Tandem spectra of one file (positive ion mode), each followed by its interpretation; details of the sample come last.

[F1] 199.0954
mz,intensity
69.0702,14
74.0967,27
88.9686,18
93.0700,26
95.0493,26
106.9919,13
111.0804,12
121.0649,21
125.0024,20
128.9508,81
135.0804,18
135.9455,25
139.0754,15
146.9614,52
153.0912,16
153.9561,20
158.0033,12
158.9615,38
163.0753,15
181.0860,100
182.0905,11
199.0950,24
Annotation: Likely formula C10H14O4 ([M+H]+, ion C10H15O4+). Some main peaks are unassigned, so the spectrum may be mixed. It comes off at 89 s.

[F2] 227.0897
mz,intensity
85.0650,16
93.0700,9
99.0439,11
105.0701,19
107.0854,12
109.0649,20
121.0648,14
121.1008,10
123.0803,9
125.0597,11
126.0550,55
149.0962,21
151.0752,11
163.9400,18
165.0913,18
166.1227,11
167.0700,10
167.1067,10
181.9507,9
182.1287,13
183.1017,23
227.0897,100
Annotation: Composition C9H16NaO5+; not identified further. Another ion of the same compound would help confirm this. It comes off at 89 s.

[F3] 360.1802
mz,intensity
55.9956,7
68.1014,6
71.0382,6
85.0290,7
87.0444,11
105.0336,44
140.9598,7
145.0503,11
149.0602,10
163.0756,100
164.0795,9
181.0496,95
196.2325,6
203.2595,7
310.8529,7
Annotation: [M+NH4]+ of C20H22O5; best candidate, uncertain: Di(propylene glycol) dibenzoate, CC(COCC(C)OC(=O)c1ccccc1)OC(=O)c1ccccc1. Estimated probability 0.58. It comes off at 89 s.
Possible structures for C20H22O5 [M+NH4]+ (probability): Di(propylene glycol) dibenzoate, CC(COCC(C)OC(=O)c1ccccc1)OC(=O)c1ccccc1 58%; 3-(3-benzoyloxypropoxy)propyl benzoate, O=C(OCCCOCCCOC(=O)c1ccccc1)c1ccccc1 11%; 2-(2-benzoyloxypropoxy)propyl benzoate, CC(COC(=O)c1ccccc1)OCC(C)OC(=O)c1ccccc1 11%; other 20%
Fragment ions: m/z 181.0496 C9H9O4+; m/z 163.0756 C10H11O2+; m/z 149.0602 C9H9O2+; m/z 145.0503 C6H9O4+; m/z 105.0336 C7H5O+; m/z 87.0444 C4H7O2+; m/z 85.0290 C4H5O2+

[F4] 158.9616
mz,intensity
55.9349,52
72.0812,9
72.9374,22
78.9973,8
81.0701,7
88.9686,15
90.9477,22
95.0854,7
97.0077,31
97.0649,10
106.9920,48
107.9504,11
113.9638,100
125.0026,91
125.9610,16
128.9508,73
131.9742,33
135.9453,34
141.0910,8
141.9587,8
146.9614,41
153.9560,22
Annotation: Reads as inorganic or metal-containing ion. Estimated probability 0.80. It comes off at 89 s.

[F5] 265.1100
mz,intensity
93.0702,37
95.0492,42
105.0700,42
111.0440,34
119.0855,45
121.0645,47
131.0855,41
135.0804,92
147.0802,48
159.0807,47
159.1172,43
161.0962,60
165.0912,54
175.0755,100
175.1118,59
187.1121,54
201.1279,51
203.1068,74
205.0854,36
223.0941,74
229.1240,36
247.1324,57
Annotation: Candidate ion formulas, none certain: C14H18ClN2O+, score 0.62. If right, neutral C14H17ClN2O, [M+H]+. Assuming C14H18ClN2O+: main product ions: 201.1279 C14H17O+, 187.1121 C13H15O+, 175.1118 C12H15O+, 161.0962 C11H13O+, 159.1172 C12H15+, 159.0807 C11H11O+, 147.0802 C10H11O+, 135.0804 C9H11O+, 131.0855 C10H11+, 121.0645 C8H9O+, 119.0855 C9H11+, 105.0700 C8H9+, 95.0492 C6H7O+, 93.0702 C7H9+. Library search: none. It comes off at 90 s.

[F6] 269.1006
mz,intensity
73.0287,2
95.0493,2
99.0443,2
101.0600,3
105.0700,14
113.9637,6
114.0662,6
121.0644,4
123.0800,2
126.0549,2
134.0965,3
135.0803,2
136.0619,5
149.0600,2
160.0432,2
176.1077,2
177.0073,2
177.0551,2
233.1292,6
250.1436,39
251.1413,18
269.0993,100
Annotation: Small ions: 134.0965 C9H12N+, 105.0700 C8H9+, 101.0600 C5H9O2+, 99.0443 C5H7O2+. Formula: undetermined. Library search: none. It comes off at 91 s.

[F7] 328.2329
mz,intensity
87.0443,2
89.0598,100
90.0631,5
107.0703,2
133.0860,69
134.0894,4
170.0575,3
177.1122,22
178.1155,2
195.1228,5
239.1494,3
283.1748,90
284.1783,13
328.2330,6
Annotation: [M+NH4]+ of C14H30O7; best candidate, uncertain: CCOCCOCCOCCOCCOCCOCCO. Likely class: Organooxygen compounds. Estimated probability 0.63. It comes off at 91 s.
Possible structures for C14H30O7 [M+NH4]+ (probability): CCOCCOCCOCCOCCOCCOCCO 63%; other 37%
Fragment ions: m/z 328.2330 C14H34NO7+ (precursor); m/z 283.1748 C12H27O7+ (C2H7N lost); m/z 195.1228 C8H19O5+; m/z 177.1122 C8H17O4+; m/z 133.0860 C6H13O3+; m/z 89.0598 C4H9O2+

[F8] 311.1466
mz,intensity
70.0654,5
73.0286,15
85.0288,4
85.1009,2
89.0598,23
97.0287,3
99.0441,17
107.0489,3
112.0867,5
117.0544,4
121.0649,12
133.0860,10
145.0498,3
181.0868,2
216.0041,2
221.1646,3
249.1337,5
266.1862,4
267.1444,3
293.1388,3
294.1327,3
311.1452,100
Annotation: Candidate ion formulas, none certain: C12H19N6O4+, score 0.66. If right, neutral C12H18N6O4, [M+H]+. Assuming C12H19N6O4+: main product ions: 145.0498 C6H9O4+, 133.0860 C6H13O3+, 121.0649 C8H9O+, 117.0544 C5H9O3+, 112.0867 C5H10N3+, 107.0489 C7H7O+, 99.0441 C5H7O2+, 97.0287 C5H5O2+, 89.0598 C4H9O2+, 85.1009 C6H13+, 85.0288 C4H5O2+, 73.0286 C3H5O2+, 70.0654 C4H8N+. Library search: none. It comes off at 92 s.

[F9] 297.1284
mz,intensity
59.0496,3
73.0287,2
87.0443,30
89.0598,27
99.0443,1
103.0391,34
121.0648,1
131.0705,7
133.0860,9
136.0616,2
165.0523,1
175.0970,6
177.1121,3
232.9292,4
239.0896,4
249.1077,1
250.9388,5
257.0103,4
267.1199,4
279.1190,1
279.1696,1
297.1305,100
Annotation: Candidate ion formulas, none certain: C10H21N2O8+, score 0.84; C12H26O4PS+, score 0.09. If right, neutral C10H20N2O8, [M+H]+. Assuming C10H21N2O8+: fragment formulas: 267.1199 C9H19N2O7+, 177.1121 C8H17O4+, 175.0970 C8H15O4+, 133.0860 C6H13O3+, 131.0705 C6H11O3+, 103.0391 C4H7O3+, 89.0598 C4H9O2+, 87.0443 C4H7O2+, 73.0287 C3H5O2+, 59.0496 C3H7O+. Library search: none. It comes off at 92 s.

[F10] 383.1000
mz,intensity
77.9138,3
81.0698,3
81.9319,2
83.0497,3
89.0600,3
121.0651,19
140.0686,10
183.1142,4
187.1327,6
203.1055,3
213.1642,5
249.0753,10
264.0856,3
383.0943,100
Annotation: Small ions: 121.0651 C8H9O+, 89.0600 C4H9O2+, 83.0497 C5H7O+, 81.0698 C6H9+. Formula: undetermined. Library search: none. It comes off at 93 s.

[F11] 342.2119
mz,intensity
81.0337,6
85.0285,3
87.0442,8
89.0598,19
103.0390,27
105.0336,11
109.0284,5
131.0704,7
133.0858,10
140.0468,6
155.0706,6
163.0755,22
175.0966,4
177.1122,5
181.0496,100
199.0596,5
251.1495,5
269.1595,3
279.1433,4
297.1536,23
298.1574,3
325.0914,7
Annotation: Best ion formula, uncertain: C14H32NO8+. Estimated probability 0.67. It comes off at 93 s.
Fragment ions: m/z 297.1536 C12H25O8+ (C2H7N lost); m/z 251.1495 C11H23O6+ (C3H9NO2 lost); m/z 181.0496 C9H9O4+; m/z 177.1122 C8H17O4+; m/z 175.0966 C8H15O4+; m/z 163.0755 C10H11O2+; m/z 155.0706 C8H11O3+; m/z 133.0858 C6H13O3+; m/z 131.0704 C6H11O3+; m/z 109.0284 C6H5O2+; m/z 105.0336 C7H5O+; m/z 103.0390 C4H7O3+; m/z 89.0598 C4H9O2+; m/z 87.0442 C4H7O2+; m/z 81.0337 C5H5O+

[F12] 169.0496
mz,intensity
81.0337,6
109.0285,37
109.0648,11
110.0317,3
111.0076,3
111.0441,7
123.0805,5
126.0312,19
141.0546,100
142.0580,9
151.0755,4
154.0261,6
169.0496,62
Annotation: Likely formula C8H8O4 ([M+H]+, ion C8H9O4+). Estimated probability 0.82. It comes off at 94 s.
Possible structures for C8H8O4 [M+H]+ (probability): 2,6-Dimethoxyquinone, COC1=CC(=O)C=C(OC)C1=O 30%; 2,5-Dimethoxy-1,4-benzoquinone, COC1=CC(=O)C(OC)=CC1=O 17%; 4,5-dimethoxycyclohexa-3,5-diene-1,2-dione, COC1=CC(=O)C(=O)C=C1OC 9%; 3,5-dimethoxycyclohexa-3,5-diene-1,2-dione, COC1=CC(=O)C(=O)C(OC)=C1 5%; other 39%
Fragment ions: m/z 169.0496 C8H9O4+ (precursor); m/z 141.0546 C7H9O3+ (CO lost); m/z 126.0312 C6H6O3+•; m/z 111.0441 C6H7O2+ (C2H2O2 lost); m/z 109.0285 C6H5O2+ (C2H4O2 lost); m/z 81.0337 C5H5O+ (C3H4O3 lost)

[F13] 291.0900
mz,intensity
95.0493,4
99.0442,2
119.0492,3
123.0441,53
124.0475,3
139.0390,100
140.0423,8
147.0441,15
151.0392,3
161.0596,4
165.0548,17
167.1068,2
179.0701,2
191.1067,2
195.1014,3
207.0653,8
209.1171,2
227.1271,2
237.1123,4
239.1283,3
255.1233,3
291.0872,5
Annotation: Candidate ion formulas, none certain: C12H19O6S+, score 0.57. If right, neutral C12H18O6S, [M+H]+. Assuming C12H19O6S+: main product ions: 207.0653 C11H11O4+, 165.0548 C9H9O3+, 147.0441 C9H7O2+, 139.0390 C7H7O3+, 123.0441 C7H7O2+. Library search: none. It comes off at 94 s.

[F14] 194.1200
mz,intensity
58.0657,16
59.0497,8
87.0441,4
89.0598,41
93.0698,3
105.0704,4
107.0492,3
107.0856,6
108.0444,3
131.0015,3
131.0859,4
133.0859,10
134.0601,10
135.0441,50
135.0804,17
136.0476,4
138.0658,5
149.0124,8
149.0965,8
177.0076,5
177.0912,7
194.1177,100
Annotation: Likely formula C11H15NO2 ([M+H]+, ion C11H16NO2+). Estimated probability 0.84. It comes off at 95 s.
Fragment ions: m/z 194.1177 C11H16NO2+ (precursor); m/z 177.0912 C11H13O2+ (NH3 lost); m/z 149.0965 C10H13O+ (CH3NO lost); m/z 135.0804 C9H11O+ (C2H5NO lost); m/z 135.0441 C8H7O2+ (C3H9N lost); m/z 134.0601 C8H8NO+ (C3H8O lost); m/z 131.0859 C10H11+ (CH5NO2 lost); m/z 108.0444 C6H6NO+ (C5H10O lost); m/z 107.0856 C8H11+ (C3H5NO2 lost); m/z 107.0492 C7H7O+ (C4H9NO lost); m/z 105.0704 C8H9+ (C3H7NO2 lost); m/z 93.0698 C7H9+; m/z 87.0441 C4H7O2+; m/z 59.0497 C3H7O+; m/z 58.0657 C3H8N+

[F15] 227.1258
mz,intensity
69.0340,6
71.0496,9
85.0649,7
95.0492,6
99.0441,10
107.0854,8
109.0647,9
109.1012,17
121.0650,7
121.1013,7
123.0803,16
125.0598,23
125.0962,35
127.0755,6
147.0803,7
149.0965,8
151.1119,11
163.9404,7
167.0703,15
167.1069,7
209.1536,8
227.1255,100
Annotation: Best ion formula, uncertain: C10H20NaO4+. This spectrum alone may not be enough to confirm it. Estimated probability 0.68. It comes off at 96 s.
Fragment ions: m/z 227.1255 C10H20NaO4+ (precursor); m/z 167.1069 C10H15O2+ (H5NaO2 lost); m/z 151.1119 C10H15O+ (H5NaO3 lost); m/z 149.0965 C10H13O+ (H7NaO3 lost); m/z 127.0755 C7H11O2+; m/z 125.0962 C8H13O+; m/z 125.0598 C7H9O2+; m/z 123.0803 C8H11O+; m/z 121.1013 C9H13+; m/z 121.0650 C8H9O+; m/z 109.1012 C8H13+; m/z 109.0647 C7H9O+; m/z 107.0854 C8H11+; m/z 99.0441 C5H7O2+; m/z 95.0492 C6H7O+; m/z 85.0649 C5H9O+; m/z 71.0496 C4H7O+; m/z 69.0340 C4H5O+

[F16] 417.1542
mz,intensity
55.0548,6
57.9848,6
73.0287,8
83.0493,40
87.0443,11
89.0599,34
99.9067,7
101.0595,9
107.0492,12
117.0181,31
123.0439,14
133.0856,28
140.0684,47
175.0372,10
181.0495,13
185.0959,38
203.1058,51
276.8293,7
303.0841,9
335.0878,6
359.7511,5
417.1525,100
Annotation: Small ions: 89.0599 C4H9O2+, 87.0443 C4H7O2+, 73.0287 C3H5O2+, 55.0548 C4H7+. Possible markers: 89.0599 (polyethylene glycol unit). Formula: undetermined. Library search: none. It comes off at 96 s.

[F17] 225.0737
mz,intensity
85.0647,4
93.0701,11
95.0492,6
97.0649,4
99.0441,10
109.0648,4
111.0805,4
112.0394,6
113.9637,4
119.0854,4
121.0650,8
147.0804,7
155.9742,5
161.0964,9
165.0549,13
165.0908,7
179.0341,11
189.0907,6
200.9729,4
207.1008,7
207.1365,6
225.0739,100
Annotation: Likely formula C9H14O5 ([M+Na]+, ion C9H14NaO5+). A better scan would help confirm this. Estimated probability 0.72. It comes off at 96 s.
Fragment ions: m/z 225.0739 C9H14NaO5+ (precursor); m/z 165.0549 C9H9O3+ (H5NaO2 lost); m/z 121.0650 C8H9O+; m/z 111.0805 C7H11O+; m/z 109.0648 C7H9O+; m/z 99.0441 C5H7O2+; m/z 97.0649 C6H9O+; m/z 95.0492 C6H7O+; m/z 93.0701 C7H9+; m/z 85.0647 C5H9O+

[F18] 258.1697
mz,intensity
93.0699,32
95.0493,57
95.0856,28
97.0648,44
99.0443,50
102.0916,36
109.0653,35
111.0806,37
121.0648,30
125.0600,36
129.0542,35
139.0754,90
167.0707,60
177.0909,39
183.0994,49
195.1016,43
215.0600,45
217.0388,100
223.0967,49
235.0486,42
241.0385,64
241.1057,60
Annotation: Composition C13H24NO4+; not identified further. Estimated probability 0.92. It comes off at 96 s.
Fragment ions: m/z 195.1016 C11H15O3+ (C2H9NO lost); m/z 177.0909 C11H13O2+ (C2H11NO2 lost); m/z 139.0754 C8H11O2+; m/z 129.0542 C6H9O3+; m/z 125.0600 C7H9O2+; m/z 121.0648 C8H9O+; m/z 111.0806 C7H11O+; m/z 109.0653 C7H9O+; m/z 99.0443 C5H7O2+; m/z 97.0648 C6H9O+; m/z 95.0856 C7H11+; m/z 95.0493 C6H7O+; m/z 93.0699 C7H9+

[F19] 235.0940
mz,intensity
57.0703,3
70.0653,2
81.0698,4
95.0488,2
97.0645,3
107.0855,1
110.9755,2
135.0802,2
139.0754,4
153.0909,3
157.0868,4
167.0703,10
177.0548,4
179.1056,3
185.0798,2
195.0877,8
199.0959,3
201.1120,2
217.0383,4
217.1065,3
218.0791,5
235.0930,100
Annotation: Small ions: 157.0868 C8H13O3+, 107.0855 C8H11+, 81.0698 C6H9+, 70.0653 C4H8N+, 57.0703 C4H9+. Possible markers: 70.0653 (proline immonium). Formula: undetermined. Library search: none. It comes off at 97 s.

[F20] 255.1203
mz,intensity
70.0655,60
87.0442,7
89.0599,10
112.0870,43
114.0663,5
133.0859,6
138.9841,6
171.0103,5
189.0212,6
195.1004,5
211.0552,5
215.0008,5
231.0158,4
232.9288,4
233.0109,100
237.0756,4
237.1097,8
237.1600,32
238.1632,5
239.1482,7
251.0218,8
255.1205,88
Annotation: Small ions: 89.0599 C4H9O2+, 87.0442 C4H7O2+, 70.0655 C4H8N+. Possible markers: 70.0655 (proline immonium). Formula: undetermined. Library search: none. It comes off at 97 s.

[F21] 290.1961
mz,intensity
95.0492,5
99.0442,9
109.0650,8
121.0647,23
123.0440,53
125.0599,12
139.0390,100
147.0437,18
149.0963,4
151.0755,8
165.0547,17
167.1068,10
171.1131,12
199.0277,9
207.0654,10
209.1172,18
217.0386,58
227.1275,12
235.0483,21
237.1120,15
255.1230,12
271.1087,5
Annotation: Best ion formula, uncertain: C14H28NO5+. Estimated probability 0.60. It comes off at 97 s.
Fragment ions: m/z 227.1275 C12H19O4+ (C2H9NO lost); m/z 209.1172 C12H17O3+ (C2H11NO2 lost); m/z 151.0755 C9H11O2+; m/z 149.0963 C10H13O+; m/z 147.0437 C9H7O2+; m/z 139.0390 C7H7O3+; m/z 125.0599 C7H9O2+; m/z 123.0440 C7H7O2+; m/z 121.0647 C8H9O+; m/z 109.0650 C7H9O+; m/z 99.0442 C5H7O2+; m/z 95.0492 C6H7O+

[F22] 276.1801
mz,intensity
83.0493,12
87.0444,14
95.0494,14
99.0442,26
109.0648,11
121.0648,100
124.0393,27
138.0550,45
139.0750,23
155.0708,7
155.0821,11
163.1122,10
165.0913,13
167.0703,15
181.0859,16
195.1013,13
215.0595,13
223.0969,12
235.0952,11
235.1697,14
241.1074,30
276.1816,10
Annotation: Best ion formula, uncertain: C13H26NO5+. Estimated probability 0.76. It comes off at 97 s.
Fragment ions: m/z 276.1816 C13H26NO5+ (precursor); m/z 195.1013 C11H15O3+ (C2H11NO2 lost); m/z 181.0859 C10H13O3+ (C3H13NO2 lost); m/z 165.0913 C10H13O2+; m/z 163.1122 C11H15O+; m/z 139.0750 C8H11O2+; m/z 121.0648 C8H9O+; m/z 109.0648 C7H9O+; m/z 99.0442 C5H7O2+; m/z 95.0494 C6H7O+; m/z 87.0444 C4H7O2+; m/z 83.0493 C5H7O+

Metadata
Species: Homo sapiens
Mass spectrometer: Q Exactive
Material: feces
Extract: ethanol-water (9:1)
Time: day 7
Method: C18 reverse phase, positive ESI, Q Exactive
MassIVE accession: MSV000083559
